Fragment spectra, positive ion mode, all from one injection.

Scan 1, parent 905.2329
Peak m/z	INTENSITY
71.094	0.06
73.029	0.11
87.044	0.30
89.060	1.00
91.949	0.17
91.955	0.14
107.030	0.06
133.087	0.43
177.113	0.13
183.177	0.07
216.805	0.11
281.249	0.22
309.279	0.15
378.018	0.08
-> Low-mass fragments fit 89.060 C4H9O2+, 87.044 C4H7O2+, 73.029 C3H5O2+. Commonly read as 89.060 (polyethylene glycol unit), though other structures fit. Retention 2.4 min. CE 27.5.

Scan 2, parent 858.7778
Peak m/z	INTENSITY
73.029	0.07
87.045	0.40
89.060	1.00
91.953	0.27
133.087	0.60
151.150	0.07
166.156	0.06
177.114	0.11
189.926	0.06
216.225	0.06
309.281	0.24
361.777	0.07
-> Low-mass fragments fit 151.150 C11H19+, 89.060 C4H9O2+, 87.045 C4H7O2+, 73.029 C3H5O2+. Commonly read as 89.060 (polyethylene glycol unit), though other structures fit. Retention 2.4 min. CE 27.5.

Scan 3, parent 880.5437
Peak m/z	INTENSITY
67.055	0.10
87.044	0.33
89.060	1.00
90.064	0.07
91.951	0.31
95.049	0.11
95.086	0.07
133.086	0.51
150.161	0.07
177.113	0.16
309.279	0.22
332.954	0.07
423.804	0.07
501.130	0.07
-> Low-mass fragments fit 95.086 C7H11+, 89.060 C4H9O2+, 87.044 C4H7O2+, 67.055 C5H7+. Commonly read as 89.060 (polyethylene glycol unit), though other structures fit. The spectrum may be mixed. Retention 2.4 min. CE 27.5.

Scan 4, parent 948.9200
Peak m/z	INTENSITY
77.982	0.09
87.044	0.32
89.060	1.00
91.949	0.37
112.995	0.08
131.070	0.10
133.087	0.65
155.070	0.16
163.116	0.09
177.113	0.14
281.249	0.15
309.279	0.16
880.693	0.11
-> Low-mass fragments fit 89.060 C4H9O2+, 87.044 C4H7O2+. Commonly read as 89.060 (polyethylene glycol unit), though other structures fit. Retention 2.4 min. CE 27.5.

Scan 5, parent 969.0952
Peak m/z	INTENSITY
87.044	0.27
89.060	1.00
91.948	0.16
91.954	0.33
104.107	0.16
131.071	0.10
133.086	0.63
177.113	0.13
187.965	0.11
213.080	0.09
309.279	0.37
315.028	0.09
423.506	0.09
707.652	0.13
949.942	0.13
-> Low-mass fragments fit 104.107 C5H14NO+, 89.060 C4H9O2+, 87.044 C4H7O2+. Commonly read as 104.107 (choline), 89.060 (polyethylene glycol unit), though other structures fit. Retention 2.4 min. CE 27.5.

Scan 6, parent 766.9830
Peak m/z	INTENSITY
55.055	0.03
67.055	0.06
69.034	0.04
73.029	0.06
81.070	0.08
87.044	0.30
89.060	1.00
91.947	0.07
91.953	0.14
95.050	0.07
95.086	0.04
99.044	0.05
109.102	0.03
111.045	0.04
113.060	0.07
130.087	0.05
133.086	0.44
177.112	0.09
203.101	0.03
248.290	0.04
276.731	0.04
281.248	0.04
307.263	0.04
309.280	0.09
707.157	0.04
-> Low-mass fragments fit 89.060 C4H9O2+, 87.044 C4H7O2+, 81.070 C6H9+, 73.029 C3H5O2+, 67.055 C5H7+. Commonly read as 89.060 (polyethylene glycol unit), though other structures fit. Retention 2.4 min. CE 27.5.

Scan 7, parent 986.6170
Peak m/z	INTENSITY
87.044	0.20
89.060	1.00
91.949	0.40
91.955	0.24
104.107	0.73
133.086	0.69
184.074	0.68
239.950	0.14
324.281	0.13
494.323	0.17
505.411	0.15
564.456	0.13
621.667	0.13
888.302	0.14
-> Low-mass fragments fit 104.107 C5H14NO+, 89.060 C4H9O2+, 87.044 C4H7O2+. Commonly read as 104.107 (choline), 89.060 (polyethylene glycol unit), though other structures fit. Retention 2.4 min. CE 27.5.

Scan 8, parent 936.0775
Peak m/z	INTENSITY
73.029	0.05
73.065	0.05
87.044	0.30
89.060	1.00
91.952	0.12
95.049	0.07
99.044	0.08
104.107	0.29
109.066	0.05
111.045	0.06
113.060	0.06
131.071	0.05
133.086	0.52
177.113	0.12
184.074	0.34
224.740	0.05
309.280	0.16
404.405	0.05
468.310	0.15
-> Low-mass fragments fit 104.107 C5H14NO+, 89.060 C4H9O2+, 87.044 C4H7O2+, 73.029 C3H5O2+. Commonly read as 104.107 (choline), 89.060 (polyethylene glycol unit), though other structures fit. The spectrum may be mixed. Retention 2.4 min. CE 27.5.

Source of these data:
Organism: Mus musculus
Acquired on: Thermo Q Exactive Orbitrap
Sample metadata: material: blood plasma; medium: linoleic acid-enriched diet; treatment: vehicle; sample source: Plasma; chromatography: Reversed phase; Thermo Acclaim C30 (150 x 2.1mm,3um); diet: LA
Project: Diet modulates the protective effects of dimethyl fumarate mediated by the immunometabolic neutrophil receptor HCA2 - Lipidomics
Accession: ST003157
